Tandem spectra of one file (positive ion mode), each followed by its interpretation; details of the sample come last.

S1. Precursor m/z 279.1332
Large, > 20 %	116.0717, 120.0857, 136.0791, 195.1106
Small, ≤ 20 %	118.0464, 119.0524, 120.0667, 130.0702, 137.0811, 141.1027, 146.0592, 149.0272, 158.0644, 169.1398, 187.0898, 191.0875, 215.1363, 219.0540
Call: Ion formula C14H19N2O4+; adduct and structure open. This scan alone may not settle the call. Much of the strong signal is not assigned to this ion. Retention 54 s.

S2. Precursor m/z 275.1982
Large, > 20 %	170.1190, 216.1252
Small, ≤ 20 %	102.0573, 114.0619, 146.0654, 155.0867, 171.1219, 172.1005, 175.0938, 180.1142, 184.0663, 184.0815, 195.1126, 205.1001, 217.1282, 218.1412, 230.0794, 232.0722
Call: Precursor loses C3H9N to 216.1252. Formula candidates: C13H27N2O4+ (score 0.10, explains 43%). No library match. Retention 57 s.

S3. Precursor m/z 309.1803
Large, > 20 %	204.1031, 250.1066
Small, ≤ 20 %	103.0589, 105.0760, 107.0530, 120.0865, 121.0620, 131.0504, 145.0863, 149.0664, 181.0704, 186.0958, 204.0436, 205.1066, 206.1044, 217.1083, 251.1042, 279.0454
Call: Tentative composition C16H25N2O4+. (p = 0.54). Retention 150 s.
Peak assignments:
m/z 131.0504 C9H7O+
m/z 204.1031 C12H14NO2+
m/z 250.1066 C13H16NO4+ (C3H9N lost)
m/z 251.1042 C12H15N2O4+ (C4H10 lost)

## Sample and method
Source given for the study: animalia
Mass spectrometer: maXis
Preparation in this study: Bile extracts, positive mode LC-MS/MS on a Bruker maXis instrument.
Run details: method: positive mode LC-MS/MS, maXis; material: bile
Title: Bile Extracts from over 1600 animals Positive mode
Keywords: Bile Acids, Animals, Bile Salts
